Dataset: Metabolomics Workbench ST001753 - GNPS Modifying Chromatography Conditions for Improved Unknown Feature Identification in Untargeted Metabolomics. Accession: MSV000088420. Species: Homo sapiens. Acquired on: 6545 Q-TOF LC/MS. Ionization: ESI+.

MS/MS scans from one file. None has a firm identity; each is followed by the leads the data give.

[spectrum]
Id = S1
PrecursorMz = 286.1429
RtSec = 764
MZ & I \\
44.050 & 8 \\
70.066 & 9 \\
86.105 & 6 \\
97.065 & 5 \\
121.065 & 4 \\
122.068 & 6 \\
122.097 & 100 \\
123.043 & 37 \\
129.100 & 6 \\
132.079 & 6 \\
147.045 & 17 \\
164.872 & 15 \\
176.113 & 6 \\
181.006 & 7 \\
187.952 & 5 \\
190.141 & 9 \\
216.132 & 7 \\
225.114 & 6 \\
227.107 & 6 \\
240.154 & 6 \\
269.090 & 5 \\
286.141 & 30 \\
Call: C17H20NO3+; most likely C17H19NO3 as [M+H]+. No structure assigned. Confidence 0.80.
Peaks: 286.141: precursor; 123.043: C7H7O2+ (C10H13NO lost); 122.097: C8H12N+ (C9H8O3 lost); 121.065: C8H9O+ (C9H11NO2 lost); 97.065: C6H9O+ (C11H11NO2 lost)

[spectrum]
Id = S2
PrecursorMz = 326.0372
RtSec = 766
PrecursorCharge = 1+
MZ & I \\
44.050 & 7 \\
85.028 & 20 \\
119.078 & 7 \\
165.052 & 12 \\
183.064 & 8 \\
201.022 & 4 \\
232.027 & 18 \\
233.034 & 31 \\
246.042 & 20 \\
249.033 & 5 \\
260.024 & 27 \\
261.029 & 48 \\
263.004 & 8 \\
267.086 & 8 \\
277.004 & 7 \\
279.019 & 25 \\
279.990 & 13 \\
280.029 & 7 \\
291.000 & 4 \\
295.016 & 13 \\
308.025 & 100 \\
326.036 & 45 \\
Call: Tentative composition C11H12N5O3S2+. A better scan would help confirm this.

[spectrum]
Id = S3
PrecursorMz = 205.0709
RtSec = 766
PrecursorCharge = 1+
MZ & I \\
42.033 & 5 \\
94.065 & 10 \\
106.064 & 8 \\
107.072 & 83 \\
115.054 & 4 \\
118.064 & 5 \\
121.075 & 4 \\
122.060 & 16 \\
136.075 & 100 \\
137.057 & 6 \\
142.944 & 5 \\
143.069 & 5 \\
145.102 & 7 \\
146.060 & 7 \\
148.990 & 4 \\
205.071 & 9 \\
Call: Low-mass fragments fit 136.075 C8H10NO+, 122.060 C7H8NO+, 94.065 C6H8N+, 42.033 C2H4N+.

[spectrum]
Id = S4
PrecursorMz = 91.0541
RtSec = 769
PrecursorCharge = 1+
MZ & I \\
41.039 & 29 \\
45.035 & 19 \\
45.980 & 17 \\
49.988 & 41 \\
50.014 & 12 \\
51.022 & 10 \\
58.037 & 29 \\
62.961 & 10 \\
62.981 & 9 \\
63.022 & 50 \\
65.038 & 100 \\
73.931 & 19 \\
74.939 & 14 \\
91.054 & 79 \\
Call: Tentative composition C7H7+. This spectrum alone may not be enough to confirm it. Confidence 0.83.
Peaks: 91.054: precursor; 65.038: C5H5+ (C2H2 lost); 63.022: C5H3+ (C2H4 lost); 51.022: C4H3+ (C3H4 lost); 50.014: C4H2+•; 41.039: C3H5+ (C4H2 lost)

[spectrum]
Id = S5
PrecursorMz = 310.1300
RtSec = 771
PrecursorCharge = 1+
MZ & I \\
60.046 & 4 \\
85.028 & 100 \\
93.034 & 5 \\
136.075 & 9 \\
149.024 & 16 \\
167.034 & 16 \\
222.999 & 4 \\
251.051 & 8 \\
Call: Low-mass fragments fit 136.075 C8H10NO+, 85.028 C4H5O2+.

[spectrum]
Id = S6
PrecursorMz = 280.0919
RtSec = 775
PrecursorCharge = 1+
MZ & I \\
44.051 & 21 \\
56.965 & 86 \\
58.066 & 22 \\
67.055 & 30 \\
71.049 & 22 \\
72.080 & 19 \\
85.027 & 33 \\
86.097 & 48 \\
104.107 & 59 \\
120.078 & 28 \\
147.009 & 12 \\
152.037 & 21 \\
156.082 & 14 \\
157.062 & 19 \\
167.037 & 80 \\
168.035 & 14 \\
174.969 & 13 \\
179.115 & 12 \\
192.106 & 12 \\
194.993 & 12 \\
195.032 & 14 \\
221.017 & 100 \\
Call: Tentatively Glycero-3-phosphocholine, C[N+](C)(C)CCOP(=O)([O-])OCC(O)CO (C8H20NO6P, [M+Na]+).

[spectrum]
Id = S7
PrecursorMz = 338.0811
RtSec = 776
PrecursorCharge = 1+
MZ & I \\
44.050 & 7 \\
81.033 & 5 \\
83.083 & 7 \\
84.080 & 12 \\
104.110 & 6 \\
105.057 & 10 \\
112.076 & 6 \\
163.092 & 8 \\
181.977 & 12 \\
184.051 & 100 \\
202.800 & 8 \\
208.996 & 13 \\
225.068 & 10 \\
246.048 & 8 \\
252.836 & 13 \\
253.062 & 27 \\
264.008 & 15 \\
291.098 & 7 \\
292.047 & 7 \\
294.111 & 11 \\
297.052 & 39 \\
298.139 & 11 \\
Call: Low-mass fragments fit 112.076 C6H10NO+, 84.080 C5H10N+, 81.033 C5H5O+.

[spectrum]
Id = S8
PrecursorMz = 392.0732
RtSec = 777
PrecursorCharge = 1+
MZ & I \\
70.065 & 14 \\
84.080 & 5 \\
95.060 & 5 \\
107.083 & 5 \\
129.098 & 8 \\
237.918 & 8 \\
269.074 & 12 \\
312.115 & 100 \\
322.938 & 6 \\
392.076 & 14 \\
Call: C17H18N3O4S2+; most likely C17H17N3O4S2 as [M+H]+. No structure assigned. Confidence 0.74.
Chance of each structure for C17H17N3O4S2 [M+H]+: O=S(=O)(O)Oc1ccc2c(c1)Sc1ccccc1C(N1CCNCC1)=N2 (in silico) (0.21); not listed (0.79)
Peaks: 392.076: precursor; 312.115: C17H18N3OS+ (SO3 lost); 269.074: C15H13N2OS+ (C2H5NO3S lost); 95.060: C5H7N2+; 84.080: C5H10N+; 70.065: C4H8N+

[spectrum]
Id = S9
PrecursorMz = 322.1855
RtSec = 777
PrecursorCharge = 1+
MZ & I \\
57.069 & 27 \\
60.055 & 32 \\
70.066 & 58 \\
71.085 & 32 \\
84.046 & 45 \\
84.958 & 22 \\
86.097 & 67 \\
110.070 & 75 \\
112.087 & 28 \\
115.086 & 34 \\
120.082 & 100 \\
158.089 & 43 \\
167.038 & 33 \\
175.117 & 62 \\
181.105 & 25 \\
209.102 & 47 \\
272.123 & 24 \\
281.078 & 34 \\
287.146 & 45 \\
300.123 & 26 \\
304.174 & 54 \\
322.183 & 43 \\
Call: Losses from the precursor: H2O to 304.174. Low-mass fragments fit 115.086 C5H11N2O+, 112.087 C5H10N3+, 110.070 C5H8N3+, 86.097 C5H12N+, 71.085 C5H11+, 57.069 C4H9+.

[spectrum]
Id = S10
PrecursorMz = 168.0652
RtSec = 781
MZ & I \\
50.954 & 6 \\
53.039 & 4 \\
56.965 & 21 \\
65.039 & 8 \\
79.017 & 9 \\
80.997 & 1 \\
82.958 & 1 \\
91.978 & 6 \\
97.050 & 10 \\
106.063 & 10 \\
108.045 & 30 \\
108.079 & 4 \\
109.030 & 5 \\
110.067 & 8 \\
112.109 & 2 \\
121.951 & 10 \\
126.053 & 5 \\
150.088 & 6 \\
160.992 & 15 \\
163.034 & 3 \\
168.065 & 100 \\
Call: C8H10NO3+; most likely C8H9NO3 as [M+H]+. No structure assigned.

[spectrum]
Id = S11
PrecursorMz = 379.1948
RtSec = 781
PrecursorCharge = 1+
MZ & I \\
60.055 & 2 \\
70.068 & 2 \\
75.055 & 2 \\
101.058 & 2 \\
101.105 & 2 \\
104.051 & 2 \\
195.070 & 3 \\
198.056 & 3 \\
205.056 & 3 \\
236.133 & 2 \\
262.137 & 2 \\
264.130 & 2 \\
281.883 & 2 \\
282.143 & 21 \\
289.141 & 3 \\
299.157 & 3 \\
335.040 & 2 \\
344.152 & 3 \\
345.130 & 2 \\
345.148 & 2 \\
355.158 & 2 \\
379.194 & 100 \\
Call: Tentative composition C16H28N4NaO5+. Confidence 0.64.
Peaks: 379.194: precursor; 299.157: C12H24N2NaO5+ (C4H4N2 lost); 282.143: C13H20N3O4+ (C3H8NNaO lost); 262.137: C8H21N3NaO5+ (C8H7N lost); 205.056: C5H9N4O5+ (C11H19Na lost); 75.055: C2H7N2O+

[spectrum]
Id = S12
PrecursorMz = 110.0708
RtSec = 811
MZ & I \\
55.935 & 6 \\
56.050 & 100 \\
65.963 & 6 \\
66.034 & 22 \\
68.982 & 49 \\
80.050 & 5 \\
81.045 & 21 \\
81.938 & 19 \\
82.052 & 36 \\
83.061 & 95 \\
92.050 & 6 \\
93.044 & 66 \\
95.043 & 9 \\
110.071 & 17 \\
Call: Losses from the precursor: NH3 to 93.044, HCN to 83.061. Low-mass fragments fit 93.044 C5H5N2+, 83.061 C4H7N2+, 81.045 C4H5N2+, 66.034 C4H4N+.

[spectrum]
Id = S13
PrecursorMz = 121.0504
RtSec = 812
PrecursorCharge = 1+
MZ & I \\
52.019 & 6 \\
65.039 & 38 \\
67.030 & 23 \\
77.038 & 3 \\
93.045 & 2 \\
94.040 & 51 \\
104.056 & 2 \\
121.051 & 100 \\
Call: Likely Purine, c1ncc2nc[nH]c2n1 (C5H4N4, [M+H]+). Confidence 0.81.
Chance of each structure for C5H4N4 [M+H]+: Purine, c1ncc2nc[nH]c2n1 (0.81); not listed (0.19)
Peaks: 121.051: precursor; 94.040: C4H4N3+ (HCN lost); 67.030: C3H3N2+ (C2H2N2 lost); 52.019: C3H2N+ (C2H3N3 lost)

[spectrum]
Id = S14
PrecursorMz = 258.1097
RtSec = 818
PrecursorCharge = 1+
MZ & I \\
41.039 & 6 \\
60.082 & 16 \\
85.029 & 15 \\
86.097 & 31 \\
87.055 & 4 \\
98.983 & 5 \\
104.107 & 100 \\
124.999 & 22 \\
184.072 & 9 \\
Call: Low-mass fragments fit 104.107 C5H14NO+, 85.029 C4H5O2+, 41.039 C3H5+.

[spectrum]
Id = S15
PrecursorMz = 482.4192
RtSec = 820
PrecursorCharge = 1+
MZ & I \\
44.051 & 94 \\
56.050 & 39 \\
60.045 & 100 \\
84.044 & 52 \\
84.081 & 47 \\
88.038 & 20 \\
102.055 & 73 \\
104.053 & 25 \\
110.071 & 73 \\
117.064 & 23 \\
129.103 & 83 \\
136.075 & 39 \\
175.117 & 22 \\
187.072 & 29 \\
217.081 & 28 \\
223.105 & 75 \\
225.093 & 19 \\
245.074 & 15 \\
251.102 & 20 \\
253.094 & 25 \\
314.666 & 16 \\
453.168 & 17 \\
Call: Low-mass fragments fit 110.071 C5H8N3+, 102.055 C4H8NO2+, 84.044 C4H6NO+, 60.045 C2H6NO+, 56.050 C3H6N+.
